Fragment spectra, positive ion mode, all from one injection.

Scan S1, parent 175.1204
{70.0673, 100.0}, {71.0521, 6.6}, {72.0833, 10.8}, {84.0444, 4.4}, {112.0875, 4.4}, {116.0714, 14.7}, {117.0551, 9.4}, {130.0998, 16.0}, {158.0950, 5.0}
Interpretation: [M+H]+ of C6H14N4O2, probably Arginine, NC(N)=NCCCC(N)C(=O)O. Estimated probability 0.83. Retention time: 0.2 min.
Candidates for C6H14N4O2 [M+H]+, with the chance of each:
0.83 Arginine, NC(N)=NCCCC(N)C(=O)O
0.17 not listed
Peak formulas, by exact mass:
158.0950 C6H12N3O2+
130.0998 C5H12N3O+
116.0714 C5H10NO2+ (*CCCC(N)C(=O)O)
112.0875 C5H10N3+
84.0444 C4H6NO+
70.0673 C4H8N+

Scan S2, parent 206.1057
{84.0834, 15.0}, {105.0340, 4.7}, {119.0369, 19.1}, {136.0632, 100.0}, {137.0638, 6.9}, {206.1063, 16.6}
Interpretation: [M+H]+ of C9H11N5O; best candidate, uncertain: 9-(tetrahydrofuryl)adenine, Nc1ncnc2c1ncn2C1CCCO1. Class: Imidazopyrimidines. Estimated probability 0.52. Retention time: 0.5 min.
Candidates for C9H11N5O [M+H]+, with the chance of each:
0.52 9-(tetrahydrofuryl)adenine, Nc1ncnc2c1ncn2C1CCCO1
0.48 not listed
Peak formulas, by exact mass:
206.1063 precursor
136.0632 C5H6N5+
119.0369 C5H3N4+

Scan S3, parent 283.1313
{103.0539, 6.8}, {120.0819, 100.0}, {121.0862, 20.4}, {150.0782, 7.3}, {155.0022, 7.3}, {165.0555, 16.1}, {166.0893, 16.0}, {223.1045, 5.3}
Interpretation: Likely formula C13H18N2O5 ([M+H]+, ion C13H19N2O5+). Class: Carboxylic acids and derivatives. Estimated probability 0.89. Retention time: 0.5 min.
Candidates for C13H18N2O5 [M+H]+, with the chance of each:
0.11 Thr-Tyr, CC(O)C(N)C(=O)NC(Cc1ccc(O)cc1)C(=O)O
0.89 not listed
Peak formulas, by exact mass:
166.0893 C9H12NO2+
165.0555 C9H9O3+
150.0782 C5H12NO4+
120.0819 C8H10N+
103.0539 C8H7+

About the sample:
Sample origin: Homo sapiens
MS platform: maXis
This injection: treatment: before probiotic supplement; clinical group: pregnant; method: C18 RP-UHPLC, positive, Bruker maXis Impact; material: vaginal swab
Data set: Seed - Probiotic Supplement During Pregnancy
